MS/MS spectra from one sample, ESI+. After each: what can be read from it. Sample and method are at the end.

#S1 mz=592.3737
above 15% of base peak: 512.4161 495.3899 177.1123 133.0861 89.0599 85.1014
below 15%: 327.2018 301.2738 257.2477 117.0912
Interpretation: Tentatively CCCCCCCCCCCCOCCOCCOCCOCCOCCOCCOCCOS(=O)(=O)O or a related isomer (C26H54O11S, [M+NH4]+). (p = 0.57). Retention 5.6 min.
Fragment ions: 85.1014 C6H13+ | 89.0599 C4H9O2+ | 117.0912 C6H13O2+ | 177.1123 C8H17O4+ | 257.2477 C16H33O2+ | 301.2738 C18H37O3+ | 327.2018 C14H31O8+ | 495.3899 C26H55O8+ (H3NO3S lost)
Chance of each structure for C26H54O11S [M+NH4]+: CCCCCCCCCCCCOCCOCCOCCOCCOCCOCCOCCOS(=O)(=O)O (0.57) | something else (0.43)

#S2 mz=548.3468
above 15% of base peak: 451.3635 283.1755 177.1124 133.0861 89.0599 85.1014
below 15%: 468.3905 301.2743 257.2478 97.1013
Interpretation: Tentatively CCCCCCCCCCCCOCCOCCOCCOCCOCCOCCOS(=O)(=O)O or a related isomer (C24H50O10S, [M+NH4]+). Likely class: Organic sulfuric acids and derivatives. (p = 0.70). Retention 5.6 min.
Fragment ions: 85.1014 C6H13+ | 89.0599 C4H9O2+ | 97.1013 C7H13+ | 177.1124 C8H17O4+ | 257.2478 C16H33O2+ | 283.1755 C12H27O7+ | 301.2743 C18H37O3+ | 451.3635 C24H51O7+ (H3NO3S lost)
Chance of each structure for C24H50O10S [M+NH4]+: CCCCCCCCCCCCOCCOCCOCCOCCOCCOCCOS(=O)(=O)O (0.70) | something else (0.30)

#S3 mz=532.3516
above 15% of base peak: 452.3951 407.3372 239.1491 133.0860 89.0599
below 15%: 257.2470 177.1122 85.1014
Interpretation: Tentatively CCCCCCCCCCCCCCOCCOCCOCCOCCOCCOS(=O)(=O)O or a related isomer (C24H50O9S, [M+NH4]+). Likely class: Organic sulfuric acids and derivatives. This scan alone may not settle the call. (p = 0.53). Retention 5.5 min.
Fragment ions: 85.1014 C6H13+ | 89.0599 C4H9O2+ | 177.1122 C8H17O4+ | 239.1491 C10H23O6+ | 257.2470 C16H33O2+ | 407.3372 C22H47O6+
Chance of each structure for C24H50O9S [M+NH4]+: CCCCCCCCCCCCCCOCCOCCOCCOCCOCCOS(=O)(=O)O (0.53) | something else (0.47)

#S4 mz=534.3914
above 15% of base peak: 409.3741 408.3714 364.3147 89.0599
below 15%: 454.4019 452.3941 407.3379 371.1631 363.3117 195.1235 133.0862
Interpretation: By mass alone: 89.0599 C4H9O2+. Possible markers: 89.0599 (polyethylene glycol unit). Retention 5.4 min.

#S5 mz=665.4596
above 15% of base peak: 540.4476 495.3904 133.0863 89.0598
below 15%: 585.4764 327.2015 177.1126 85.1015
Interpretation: By mass alone: 89.0598 C4H9O2+. Possible markers: 89.0598 (polyethylene glycol unit). Retention 5.6 min.

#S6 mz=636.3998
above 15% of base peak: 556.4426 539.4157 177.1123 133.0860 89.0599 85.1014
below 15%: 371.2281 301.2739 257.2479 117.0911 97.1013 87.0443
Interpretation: Likely CCCCCCCCCCCCOCCOCCOCCOCCOCCOCCOCCOCCOS(=O)(=O)O or a close isomer (C28H58O12S, [M+NH4]+). Likely class: Organic sulfuric acids and derivatives. (p = 0.72). Retention 5.6 min.
Fragment ions: 85.1014 C6H13+ | 87.0443 C4H7O2+ | 89.0599 C4H9O2+ | 97.1013 C7H13+ | 117.0911 C6H13O2+ | 177.1123 C8H17O4+ | 257.2479 C16H33O2+ | 301.2739 C18H37O3+ | 371.2281 C16H35O9+ | 539.4157 C28H59O9+ (H3NO3S lost)
Chance of each structure for C28H58O12S [M+NH4]+: CCCCCCCCCCCCOCCOCCOCCOCCOCCOCCOCCOCCOS(=O)(=O)O (0.72) | something else (0.28)

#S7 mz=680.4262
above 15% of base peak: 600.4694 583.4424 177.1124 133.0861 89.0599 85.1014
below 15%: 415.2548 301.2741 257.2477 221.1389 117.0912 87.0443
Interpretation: Tentatively CCCCCCCCCCCCOCCOCCOCCOCCOCCOCCOCCOCCOCCOS(=O)(=O)O or a related isomer (C30H62O13S, [M+NH4]+). (p = 0.54). Retention 5.7 min.
Fragment ions: 85.1014 C6H13+ | 87.0443 C4H7O2+ | 89.0599 C4H9O2+ | 117.0912 C6H13O2+ | 177.1124 C8H17O4+ | 221.1389 C10H21O5+ | 257.2477 C16H33O2+ | 301.2741 C18H37O3+ | 415.2548 C18H39O10+ | 583.4424 C30H63O10+ (H3NO3S lost)
Chance of each structure for C30H62O13S [M+NH4]+: CCCCCCCCCCCCOCCOCCOCCOCCOCCOCCOCCOCCOCCOS(=O)(=O)O (0.54) | something else (0.46)

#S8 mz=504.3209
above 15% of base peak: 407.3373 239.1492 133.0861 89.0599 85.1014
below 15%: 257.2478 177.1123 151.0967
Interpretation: Likely C12-alkyl-5-ethoxy-sulfate, CCCCCCCCCCCCOCCOCCOCCOCCOCCOS(=O)(=O)O or a close isomer (C22H46O9S, [M+NH4]+). (p = 0.74). Retention 5.4 min.
Fragment ions: 85.1014 C6H13+ | 89.0599 C4H9O2+ | 151.0967 C6H15O4+ | 177.1123 C8H17O4+ | 239.1492 C10H23O6+ | 257.2478 C16H33O2+ | 407.3373 C22H47O6+ (H3NO3S lost)
Chance of each structure for C22H46O9S [M+NH4]+: C12-alkyl-5-ethoxy-sulfate, CCCCCCCCCCCCOCCOCCOCCOCCOCCOS(=O)(=O)O (0.74) | something else (0.26)

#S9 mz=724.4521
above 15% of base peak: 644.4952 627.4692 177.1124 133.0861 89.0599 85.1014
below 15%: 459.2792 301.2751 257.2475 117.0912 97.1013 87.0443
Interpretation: Tentatively CCCCCCCCCCCCOCCOCCOCCOCCOCCOCCOCCOCCOCCOCCOS(=O)(=O)O or a related isomer (C32H66O14S, [M+NH4]+). (p = 0.66). Retention 5.7 min.
Fragment ions: 85.1014 C6H13+ | 87.0443 C4H7O2+ | 89.0599 C4H9O2+ | 97.1013 C7H13+ | 117.0912 C6H13O2+ | 177.1124 C8H17O4+ | 257.2475 C16H33O2+ | 301.2751 C18H37O3+ | 459.2792 C20H43O11+ | 627.4692 C32H67O11+ (H3NO3S lost)
Chance of each structure for C32H66O14S [M+NH4]+: CCCCCCCCCCCCOCCOCCOCCOCCOCCOCCOCCOCCOCCOCCOS(=O)(=O)O (0.66) | something else (0.34)

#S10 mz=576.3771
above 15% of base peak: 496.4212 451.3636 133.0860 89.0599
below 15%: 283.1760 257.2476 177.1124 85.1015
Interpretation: Losses from the precursor: SO3 to 496.4212. By mass alone: 89.0599 C4H9O2+, 85.1015 C6H13+. Possible markers: 89.0599 (polyethylene glycol unit). Retention 5.6 min.

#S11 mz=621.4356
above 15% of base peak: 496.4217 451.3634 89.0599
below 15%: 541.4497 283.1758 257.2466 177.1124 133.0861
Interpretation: By mass alone: 89.0599 C4H9O2+. Possible markers: 89.0599 (polyethylene glycol unit). Retention 5.5 min.

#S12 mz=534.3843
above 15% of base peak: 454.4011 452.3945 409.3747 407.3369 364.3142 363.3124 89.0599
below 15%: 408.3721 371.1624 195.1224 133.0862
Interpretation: By mass alone: 89.0599 C4H9O2+. Possible markers: 89.0599 (polyethylene glycol unit). Formula candidates: C28H56NO6S+, score 0.10. Retention 5.5 min.

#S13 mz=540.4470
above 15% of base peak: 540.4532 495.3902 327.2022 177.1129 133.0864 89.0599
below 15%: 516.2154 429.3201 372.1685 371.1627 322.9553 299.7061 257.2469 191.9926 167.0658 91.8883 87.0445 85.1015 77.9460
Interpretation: Tentatively CCCCCCCCCCCCCCOCCOCCOCCOCCOCCOCCOCCO or a related isomer (C28H58O8, [M+NH4]+). (p = 0.51). Retention 5.6 min.
Fragment ions: 85.1015 C6H13+ | 87.0445 C4H7O2+ | 257.2469 C16H33O2+ | 327.2022 C14H31O8+ | 495.3902 C26H55O8+ (C2H7N lost) | 540.4532 C28H62NO8+ (precursor)
Chance of each structure for C28H58O8 [M+NH4]+: CCCCCCCCCCCCCCOCCOCCOCCOCCOCCOCCOCCO (0.51) | something else (0.49)

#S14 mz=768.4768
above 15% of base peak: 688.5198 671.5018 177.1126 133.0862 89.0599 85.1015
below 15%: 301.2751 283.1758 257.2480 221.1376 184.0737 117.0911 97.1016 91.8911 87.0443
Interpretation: Likely formula C34H70O15S ([M+NH4]+, ion C34H74NO15S+). (p = 0.78). Retention 5.7 min.
Fragment ions: 85.1015 C6H13+ | 87.0443 C4H7O2+ | 89.0599 C4H9O2+ | 97.1016 C7H13+ | 117.0911 C6H13O2+ | 177.1126 C8H17O4+ | 257.2480 C16H33O2+ | 283.1758 C12H27O7+ | 301.2751 C18H37O3+
Chance of each structure for C34H70O15S [M+NH4]+: CCCCCCCCCCCCOCCOCCOCCOCCOCCOCCOCCOCCOCCOCCOCCOS(=O)(=O)O (0.47) | something else (0.53)

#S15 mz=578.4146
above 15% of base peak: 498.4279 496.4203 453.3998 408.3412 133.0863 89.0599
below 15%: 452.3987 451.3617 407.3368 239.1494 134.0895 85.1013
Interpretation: By mass alone: 89.0599 C4H9O2+, 85.1013 C6H13+. Possible markers: 89.0599 (polyethylene glycol unit). Retention 5.5 min.

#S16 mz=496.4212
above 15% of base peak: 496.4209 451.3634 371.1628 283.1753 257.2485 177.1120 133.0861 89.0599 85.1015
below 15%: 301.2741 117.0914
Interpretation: Tentatively 3,6,9,12,15,18-Hexaoxadotriacontan-1-ol, CCCCCCCCCCCCCCOCCOCCOCCOCCOCCOCCO or a related isomer (C26H54O7, [M+NH4]+). (p = 0.60). Retention 5.6 min.
Fragment ions: 85.1015 C6H13+ | 117.0914 C6H13O2+ | 257.2485 C16H33O2+ | 283.1753 C12H27O7+ | 451.3634 C24H51O7+ (C2H7N lost) | 496.4209 C26H58NO7+ (precursor)
Chance of each structure for C26H54O7 [M+NH4]+: 3,6,9,12,15,18-Hexaoxadotriacontan-1-ol, CCCCCCCCCCCCCCOCCOCCOCCOCCOCCOCCO (0.60) | something else (0.40)

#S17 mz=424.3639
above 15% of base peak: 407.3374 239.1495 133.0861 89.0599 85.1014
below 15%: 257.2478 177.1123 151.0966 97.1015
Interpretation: Likely Laureth-5, CCCCCCCCCCCCOCCOCCOCCOCCOCCO or a close isomer (C22H46O6, [M+NH4]+). Likely class: Organooxygen compounds. (p = 0.82). Retention 5.4 min.
Fragment ions: 85.1014 C6H13+ | 97.1015 C7H13+ | 151.0966 C6H15O4+ | 239.1495 C10H23O6+ | 407.3374 C22H47O6+ (NH3 lost)
Chance of each structure for C22H46O6 [M+NH4]+: Laureth-5, CCCCCCCCCCCCOCCOCCOCCOCCOCCO (0.82) | something else (0.18)

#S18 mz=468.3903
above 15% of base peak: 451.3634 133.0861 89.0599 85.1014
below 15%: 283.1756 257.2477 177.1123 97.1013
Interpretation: Likely formula C24H50O7 ([M+NH4]+, ion C24H54NO7+). (p = 0.82). Retention 5.6 min.
Fragment ions: 85.1014 C6H13+ | 97.1013 C7H13+ | 257.2477 C16H33O2+ | 283.1756 C12H27O7+ | 451.3634 C24H51O7+ (NH3 lost)
Chance of each structure for C24H50O7 [M+NH4]+: Hexaethylene glycol monododecyl ether, CCCCCCCCCCCCOCCOCCOCCOCCOCCOCCO (0.38) | CCCCCCCCCCC(C)OCCOCCOCCOCCOCCOCCO (in silico) (0.05) | something else (0.57)

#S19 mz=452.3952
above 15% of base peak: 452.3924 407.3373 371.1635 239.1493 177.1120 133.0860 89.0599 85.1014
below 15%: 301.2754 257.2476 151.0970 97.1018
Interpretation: Tentatively CCCCCCCCCCCCCCOCCOCCOCCOCCOCCO or a related isomer (C24H50O6, [M+NH4]+). (p = 0.69). Retention 5.5 min.
Fragment ions: 85.1014 C6H13+ | 97.1018 C7H13+ | 151.0970 C6H15O4+ | 239.1493 C10H23O6+ | 407.3373 C22H47O6+ (C2H7N lost) | 452.3924 C24H54NO6+ (precursor)
Chance of each structure for C24H50O6 [M+NH4]+: CCCCCCCCCCCCCCOCCOCCOCCOCCOCCO (0.69) | something else (0.31)

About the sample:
Instrument: Q Exactive
Study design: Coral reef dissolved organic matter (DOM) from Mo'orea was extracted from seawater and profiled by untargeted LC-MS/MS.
Method: Q Exactive LC-MS/MS, PPL extract
Run type: blank
Dataset: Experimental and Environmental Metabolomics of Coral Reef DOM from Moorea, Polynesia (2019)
